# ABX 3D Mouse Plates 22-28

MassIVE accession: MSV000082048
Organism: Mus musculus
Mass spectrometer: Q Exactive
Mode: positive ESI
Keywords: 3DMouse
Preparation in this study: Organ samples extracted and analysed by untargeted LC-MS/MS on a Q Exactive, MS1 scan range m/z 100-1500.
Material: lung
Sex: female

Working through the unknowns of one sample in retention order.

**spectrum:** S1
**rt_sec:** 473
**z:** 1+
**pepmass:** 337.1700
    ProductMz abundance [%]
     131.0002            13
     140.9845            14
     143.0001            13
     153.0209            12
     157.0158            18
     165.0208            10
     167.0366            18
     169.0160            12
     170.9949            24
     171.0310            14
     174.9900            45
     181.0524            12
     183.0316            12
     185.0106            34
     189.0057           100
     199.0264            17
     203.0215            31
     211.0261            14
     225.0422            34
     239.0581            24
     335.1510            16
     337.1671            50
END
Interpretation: Reads as nickel adduct ion (NiC15H35O2S+). Estimated probability 0.66.

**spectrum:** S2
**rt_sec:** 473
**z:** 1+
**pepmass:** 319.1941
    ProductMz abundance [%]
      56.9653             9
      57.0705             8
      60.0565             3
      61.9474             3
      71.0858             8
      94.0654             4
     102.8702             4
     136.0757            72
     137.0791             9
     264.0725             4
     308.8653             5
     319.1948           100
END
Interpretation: Fragments with one fitting formula: 94.0654 C6H8N+, 71.0858 C5H11+, 57.0705 C4H9+.

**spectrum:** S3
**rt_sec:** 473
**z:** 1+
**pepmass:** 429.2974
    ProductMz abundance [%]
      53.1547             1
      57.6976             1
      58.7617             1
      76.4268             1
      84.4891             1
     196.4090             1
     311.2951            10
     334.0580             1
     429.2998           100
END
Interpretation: Tentatively the lipid MG 22:4 (C25H42O4, [M+Na]+). Another ion of the same compound would help confirm this. Estimated probability 0.75.
Peak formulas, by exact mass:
- m/z 311.2951 C20H39O2+
- m/z 429.2998 C25H42NaO4+ (precursor)

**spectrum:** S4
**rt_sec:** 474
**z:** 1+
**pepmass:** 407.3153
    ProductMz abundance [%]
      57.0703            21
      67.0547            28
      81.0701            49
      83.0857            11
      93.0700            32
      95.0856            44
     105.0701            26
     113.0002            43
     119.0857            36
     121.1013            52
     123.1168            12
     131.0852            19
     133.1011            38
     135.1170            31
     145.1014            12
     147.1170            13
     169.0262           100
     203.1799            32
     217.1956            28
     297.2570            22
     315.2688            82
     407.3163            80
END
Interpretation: Ion formula C25H43O4+; adduct and structure open. Estimated probability 0.96.
Peak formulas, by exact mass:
- m/z 57.0703 C4H9+
- m/z 67.0547 C5H7+
- m/z 81.0701 C6H9+
- m/z 83.0857 C6H11+
- m/z 93.0700 C7H9+
- m/z 95.0856 C7H11+
- m/z 105.0701 C8H9+
- m/z 119.0857 C9H11+
- m/z 121.1013 C9H13+
- m/z 123.1168 C9H15+
- m/z 131.0852 C10H11+
- m/z 133.1011 C10H13+
- m/z 135.1170 C10H15+
- m/z 145.1014 C11H13+
- m/z 147.1170 C11H15+
- m/z 203.1799 C15H23+
- m/z 217.1956 C16H25+
- m/z 297.2570 C22H33+
- m/z 315.2688 C22H35O+ loss of C3H8O3
- m/z 407.3163 C25H43O4+ (precursor)

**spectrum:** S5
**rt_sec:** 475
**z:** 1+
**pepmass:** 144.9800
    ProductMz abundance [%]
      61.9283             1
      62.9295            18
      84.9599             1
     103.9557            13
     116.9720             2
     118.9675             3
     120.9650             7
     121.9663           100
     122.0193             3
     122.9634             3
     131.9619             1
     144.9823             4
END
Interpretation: Likely inorganic or metal-containing ion. Estimated probability 0.80.

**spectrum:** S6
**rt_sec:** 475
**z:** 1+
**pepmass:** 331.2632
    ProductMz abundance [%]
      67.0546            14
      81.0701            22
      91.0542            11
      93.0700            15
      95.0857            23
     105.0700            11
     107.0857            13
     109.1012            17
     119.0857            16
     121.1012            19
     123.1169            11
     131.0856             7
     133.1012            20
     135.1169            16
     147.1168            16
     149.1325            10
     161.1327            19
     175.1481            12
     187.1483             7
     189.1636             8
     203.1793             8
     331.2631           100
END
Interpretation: Tentatively the lipid FA 22:4;O (C22H36O3, [M+H-H2O]+). Estimated probability 0.84.
Peak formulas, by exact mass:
- m/z 67.0546 C5H7+
- m/z 81.0701 C6H9+
- m/z 91.0542 C7H7+
- m/z 93.0700 C7H9+
- m/z 95.0857 C7H11+
- m/z 105.0700 C8H9+
- m/z 107.0857 C8H11+
- m/z 109.1012 C8H13+
- m/z 119.0857 C9H11+
- m/z 121.1012 C9H13+
- m/z 123.1169 C9H15+
- m/z 131.0856 C10H11+
- m/z 133.1012 C10H13+
- m/z 135.1169 C10H15+
- m/z 147.1168 C11H15+
- m/z 149.1325 C11H17+
- m/z 161.1327 C12H17+
- m/z 175.1481 C13H19+
- m/z 187.1483 C14H19+
- m/z 189.1636 C14H21+
- m/z 203.1793 C15H23+
- m/z 331.2631 C22H35O2+ (precursor)

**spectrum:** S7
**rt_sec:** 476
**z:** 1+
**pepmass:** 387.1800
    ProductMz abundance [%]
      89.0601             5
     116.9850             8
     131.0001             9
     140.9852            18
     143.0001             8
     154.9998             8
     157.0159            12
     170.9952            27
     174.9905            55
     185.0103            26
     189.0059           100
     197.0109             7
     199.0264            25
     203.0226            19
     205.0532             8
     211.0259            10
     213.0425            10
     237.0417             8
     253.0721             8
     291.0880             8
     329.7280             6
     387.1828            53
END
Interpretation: Likely metal adduct ion. Estimated probability 0.83.

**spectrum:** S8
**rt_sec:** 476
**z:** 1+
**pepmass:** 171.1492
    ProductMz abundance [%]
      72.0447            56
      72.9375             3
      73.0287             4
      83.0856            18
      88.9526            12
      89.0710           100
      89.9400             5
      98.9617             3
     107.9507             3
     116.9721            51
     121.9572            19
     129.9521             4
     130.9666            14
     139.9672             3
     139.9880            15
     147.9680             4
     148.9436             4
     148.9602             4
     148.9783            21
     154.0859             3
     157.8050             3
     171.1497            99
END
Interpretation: C9H19N2O+; most likely C9H18N2O as [M+H]+. No structure assigned. A better scan would help confirm this. Estimated probability 0.91.
Peak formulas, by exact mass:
- m/z 72.0447 C3H6NO+ loss of C6H13N
- m/z 83.0856 C6H11+ loss of C3H8N2O
- m/z 89.0710 C3H9N2O+ loss of C6H10
- m/z 171.1497 C9H19N2O+ (precursor)
Ranked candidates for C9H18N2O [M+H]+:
- 3-Cyclohexyl-1,1-dimethylurea, CN(C)C(=O)NC1CCCCC1 0.42
- other 0.58

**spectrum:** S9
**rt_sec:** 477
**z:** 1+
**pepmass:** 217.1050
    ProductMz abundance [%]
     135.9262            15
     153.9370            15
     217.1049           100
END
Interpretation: Likely inorganic or metal-containing ion. A better scan would help confirm this. Estimated probability 0.78.

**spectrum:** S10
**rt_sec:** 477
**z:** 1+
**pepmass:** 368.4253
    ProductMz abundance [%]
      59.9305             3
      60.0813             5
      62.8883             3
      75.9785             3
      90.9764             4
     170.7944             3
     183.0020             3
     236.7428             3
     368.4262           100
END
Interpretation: Best ion formula, uncertain: C25H54N+.

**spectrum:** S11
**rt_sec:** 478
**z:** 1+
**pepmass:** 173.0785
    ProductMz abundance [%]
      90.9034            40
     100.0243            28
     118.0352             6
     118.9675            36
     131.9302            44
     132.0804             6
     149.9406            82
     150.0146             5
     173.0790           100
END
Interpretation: Likely inorganic or metal-containing ion. Estimated probability 0.80.

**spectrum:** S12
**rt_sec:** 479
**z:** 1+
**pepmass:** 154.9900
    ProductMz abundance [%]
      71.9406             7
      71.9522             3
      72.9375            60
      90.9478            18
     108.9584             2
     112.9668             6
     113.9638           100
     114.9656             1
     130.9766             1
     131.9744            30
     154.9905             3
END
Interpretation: Likely inorganic or metal-containing ion. Estimated probability 0.80.

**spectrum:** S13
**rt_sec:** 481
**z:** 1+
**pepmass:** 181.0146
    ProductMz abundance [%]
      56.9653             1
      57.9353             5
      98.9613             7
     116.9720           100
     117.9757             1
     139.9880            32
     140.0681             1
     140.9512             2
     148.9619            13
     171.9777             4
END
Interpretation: Likely inorganic or metal-containing ion. Estimated probability 0.80.

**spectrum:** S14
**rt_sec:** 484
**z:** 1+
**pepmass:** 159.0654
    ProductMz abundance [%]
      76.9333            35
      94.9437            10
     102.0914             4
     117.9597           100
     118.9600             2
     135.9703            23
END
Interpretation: Likely inorganic or metal-containing ion. Estimated probability 0.80.

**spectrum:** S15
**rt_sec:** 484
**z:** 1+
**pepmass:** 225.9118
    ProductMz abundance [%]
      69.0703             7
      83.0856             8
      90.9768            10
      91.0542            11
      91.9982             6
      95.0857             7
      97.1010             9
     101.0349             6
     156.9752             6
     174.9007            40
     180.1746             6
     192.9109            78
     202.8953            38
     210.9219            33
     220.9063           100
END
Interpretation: Likely inorganic or metal-containing ion. Estimated probability 0.80.

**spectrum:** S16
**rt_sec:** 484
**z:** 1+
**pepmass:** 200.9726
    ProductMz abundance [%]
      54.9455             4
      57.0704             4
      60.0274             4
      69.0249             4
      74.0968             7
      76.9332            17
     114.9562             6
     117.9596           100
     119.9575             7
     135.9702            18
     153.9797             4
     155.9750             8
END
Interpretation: Likely inorganic or metal-containing ion. Estimated probability 0.80.

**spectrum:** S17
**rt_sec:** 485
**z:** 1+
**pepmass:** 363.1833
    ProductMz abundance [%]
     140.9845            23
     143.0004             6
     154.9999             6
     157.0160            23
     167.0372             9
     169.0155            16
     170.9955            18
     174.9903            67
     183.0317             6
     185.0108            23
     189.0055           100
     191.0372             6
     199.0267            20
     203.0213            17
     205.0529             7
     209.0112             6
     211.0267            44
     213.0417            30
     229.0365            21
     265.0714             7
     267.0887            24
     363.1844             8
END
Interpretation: Likely metal adduct ion. Estimated probability 0.92.

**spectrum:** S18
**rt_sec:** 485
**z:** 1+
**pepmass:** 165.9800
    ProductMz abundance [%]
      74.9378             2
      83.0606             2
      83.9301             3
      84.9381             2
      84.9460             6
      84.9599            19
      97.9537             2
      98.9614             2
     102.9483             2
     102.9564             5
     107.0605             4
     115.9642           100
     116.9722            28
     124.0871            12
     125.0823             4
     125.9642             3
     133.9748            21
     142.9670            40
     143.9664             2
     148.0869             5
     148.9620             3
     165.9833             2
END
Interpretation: Likely inorganic or metal-containing ion. Estimated probability 0.80.

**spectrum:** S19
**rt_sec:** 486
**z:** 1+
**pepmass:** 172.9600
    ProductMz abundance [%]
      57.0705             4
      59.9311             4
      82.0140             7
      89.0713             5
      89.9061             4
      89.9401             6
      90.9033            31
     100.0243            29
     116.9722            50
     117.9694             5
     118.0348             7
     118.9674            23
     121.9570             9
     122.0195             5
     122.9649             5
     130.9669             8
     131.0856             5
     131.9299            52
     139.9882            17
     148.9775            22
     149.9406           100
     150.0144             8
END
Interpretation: Likely inorganic or metal-containing ion. Estimated probability 0.80.

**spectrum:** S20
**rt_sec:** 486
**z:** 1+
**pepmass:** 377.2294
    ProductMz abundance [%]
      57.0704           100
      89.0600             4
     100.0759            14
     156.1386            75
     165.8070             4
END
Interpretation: Fragments with one fitting formula: 156.1386 C9H18NO+, 100.0759 C5H10NO+, 57.0704 C4H9+.

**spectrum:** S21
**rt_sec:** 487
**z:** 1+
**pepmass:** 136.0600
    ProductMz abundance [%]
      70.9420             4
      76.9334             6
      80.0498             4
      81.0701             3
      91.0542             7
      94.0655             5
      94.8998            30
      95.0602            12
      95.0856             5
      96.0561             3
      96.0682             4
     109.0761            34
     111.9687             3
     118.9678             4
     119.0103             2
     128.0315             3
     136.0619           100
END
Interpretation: No annotation.

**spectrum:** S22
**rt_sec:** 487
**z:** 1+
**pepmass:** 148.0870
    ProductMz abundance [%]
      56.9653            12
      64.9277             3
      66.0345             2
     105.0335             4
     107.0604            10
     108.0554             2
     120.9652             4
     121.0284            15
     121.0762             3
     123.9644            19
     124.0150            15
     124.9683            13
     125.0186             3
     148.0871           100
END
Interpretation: Best ion formula, uncertain: C8H10N3+.
